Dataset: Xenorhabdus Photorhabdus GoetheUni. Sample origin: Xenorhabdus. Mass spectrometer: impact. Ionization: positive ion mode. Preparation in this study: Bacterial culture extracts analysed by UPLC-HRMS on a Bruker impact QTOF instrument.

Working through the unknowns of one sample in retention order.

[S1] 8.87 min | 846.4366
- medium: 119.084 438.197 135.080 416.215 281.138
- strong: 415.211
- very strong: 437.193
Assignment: Ion formula probably C48H64NO12+. Another ion of the same compound would help confirm this. (p = 0.77).
Assigned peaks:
- m/z 135.080 C9H11O+
- m/z 119.084 C9H11+

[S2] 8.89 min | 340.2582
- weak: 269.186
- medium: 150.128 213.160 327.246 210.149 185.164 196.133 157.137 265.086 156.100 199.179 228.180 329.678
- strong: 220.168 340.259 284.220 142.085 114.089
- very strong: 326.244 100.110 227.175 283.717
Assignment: By mass alone: 100.110 C6H14N+. Formula candidates: C18H34N3O3+ 0.23.

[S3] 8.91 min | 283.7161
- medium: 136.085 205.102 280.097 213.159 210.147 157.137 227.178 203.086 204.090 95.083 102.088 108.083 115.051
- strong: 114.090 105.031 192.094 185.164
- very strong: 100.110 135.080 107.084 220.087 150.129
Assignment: No annotation.

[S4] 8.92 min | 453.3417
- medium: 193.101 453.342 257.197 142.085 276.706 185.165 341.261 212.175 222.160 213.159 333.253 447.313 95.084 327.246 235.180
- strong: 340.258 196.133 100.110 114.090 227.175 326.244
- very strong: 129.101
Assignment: Ion formula probably C24H45N4O4+. The call may need more than this one scan. (p = 0.64).
Chance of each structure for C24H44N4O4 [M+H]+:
- O=C1CCCCC(=O)NCCCCCCNC(=O)CCCCC(=O)NCCCCCCN1 (20%)
- other (80%)
Assigned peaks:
- m/z 453.342 precursor
- m/z 333.253 C20H33N2O2+ (C4H12N2O2 lost)
- m/z 257.197 C12H25N4O2+ (C12H20O2 lost)
- m/z 235.180 C14H23N2O+
- m/z 213.159 C11H21N2O2+
- m/z 212.175 C11H22N3O+
- m/z 196.133 C11H18NO2+
- m/z 193.101 C15H13+
- m/z 185.165 C10H21N2O+
- m/z 142.085 C7H12NO2+
- m/z 114.090 C6H12NO+
- m/z 100.110 C6H14N+
- m/z 95.084 C7H11+

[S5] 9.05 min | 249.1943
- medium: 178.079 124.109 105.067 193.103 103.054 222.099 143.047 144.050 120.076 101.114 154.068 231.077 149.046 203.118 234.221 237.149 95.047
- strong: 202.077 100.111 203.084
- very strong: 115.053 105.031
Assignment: Ion formula probably C15H25N2O+. This scan alone may not settle the call. (p = 0.75).
Assigned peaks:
- m/z 124.109 C8H14N+ (C7H11NO lost)
- m/z 115.053 C9H7+ (C6H18N2O lost)
- m/z 105.067 C8H9+ (C7H16N2O lost)
- m/z 105.031 C7H5O+ (C8H20N2 lost)
- m/z 103.054 C8H7+ (C7H18N2O lost)
- m/z 100.111 C6H14N+ (C9H11NO lost)
- m/z 95.047 C6H7O+ (C9H18N2 lost)

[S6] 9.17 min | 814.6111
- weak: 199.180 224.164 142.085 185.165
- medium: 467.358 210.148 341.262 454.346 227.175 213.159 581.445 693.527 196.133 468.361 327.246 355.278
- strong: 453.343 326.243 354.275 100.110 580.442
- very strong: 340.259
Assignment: Ion formula probably C45H80N7O6+. (p = 0.54).
Assigned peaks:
- m/z 224.164 C13H22NO2+
- m/z 213.159 C11H21N2O2+
- m/z 210.148 C12H20NO2+
- m/z 199.180 C11H23N2O+
- m/z 196.133 C11H18NO2+
- m/z 185.165 C10H21N2O+
- m/z 142.085 C7H12NO2+
- m/z 100.110 C6H14N+

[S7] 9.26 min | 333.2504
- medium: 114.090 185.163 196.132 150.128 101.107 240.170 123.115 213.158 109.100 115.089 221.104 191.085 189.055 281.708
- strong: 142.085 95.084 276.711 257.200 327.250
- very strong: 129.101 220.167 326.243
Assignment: By mass alone: 150.128 C10H16N+, 101.107 C5H13N2+.

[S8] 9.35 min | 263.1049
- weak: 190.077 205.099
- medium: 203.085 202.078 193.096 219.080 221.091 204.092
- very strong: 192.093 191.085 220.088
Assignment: Mass differences fit C2H4O2 to 203.085. Formula candidates: C18H15O2+ 0.86. Assuming C18H15O2+: peaks explained: 219.080 C16H11O+, 205.099 C16H13+, 203.085 C16H11+, 191.085 C15H11+.

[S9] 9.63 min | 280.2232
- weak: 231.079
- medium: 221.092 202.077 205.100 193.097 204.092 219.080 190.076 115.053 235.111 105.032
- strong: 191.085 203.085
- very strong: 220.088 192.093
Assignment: Composition C15H31NNaO2+; not identified further. Another ion of the same compound would help confirm this. Some main peaks are unassigned, so the spectrum may be mixed.

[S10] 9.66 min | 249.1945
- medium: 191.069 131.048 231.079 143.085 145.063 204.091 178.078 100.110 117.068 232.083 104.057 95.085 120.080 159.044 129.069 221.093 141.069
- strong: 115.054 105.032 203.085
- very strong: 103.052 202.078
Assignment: By mass alone: 100.110 C6H14N+.

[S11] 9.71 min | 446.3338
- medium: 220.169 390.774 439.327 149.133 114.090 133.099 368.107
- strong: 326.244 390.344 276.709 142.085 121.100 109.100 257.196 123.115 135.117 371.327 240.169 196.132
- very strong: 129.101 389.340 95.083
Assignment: By mass alone: 149.133 C11H17+. Formula candidates: C26H44N3O3+ 0.11.

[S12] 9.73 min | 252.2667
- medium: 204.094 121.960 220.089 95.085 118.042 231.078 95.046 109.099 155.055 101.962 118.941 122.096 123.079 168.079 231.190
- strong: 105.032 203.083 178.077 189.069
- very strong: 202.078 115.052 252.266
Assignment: Ion formula probably C17H34N+. This scan alone may not settle the call. Some main peaks are unassigned, so the spectrum may be mixed.

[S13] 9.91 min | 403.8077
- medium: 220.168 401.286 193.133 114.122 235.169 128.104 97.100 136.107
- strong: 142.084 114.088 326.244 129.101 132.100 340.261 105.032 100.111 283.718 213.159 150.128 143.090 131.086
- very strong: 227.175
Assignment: By mass alone: 100.111 C6H14N+, 97.100 C7H13+.

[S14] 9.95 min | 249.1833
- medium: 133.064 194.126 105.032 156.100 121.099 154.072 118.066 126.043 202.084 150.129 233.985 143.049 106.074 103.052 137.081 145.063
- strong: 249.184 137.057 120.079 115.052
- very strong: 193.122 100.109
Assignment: Ion formula probably C16H25O2+. Some main peaks are unassigned, so the spectrum may be mixed.

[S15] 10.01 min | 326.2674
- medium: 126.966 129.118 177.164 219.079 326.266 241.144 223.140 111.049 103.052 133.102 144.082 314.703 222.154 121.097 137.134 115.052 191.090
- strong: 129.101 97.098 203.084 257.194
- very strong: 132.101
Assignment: Ion formula probably C19H36NO3+. Some main peaks are unassigned, so the spectrum may be mixed.
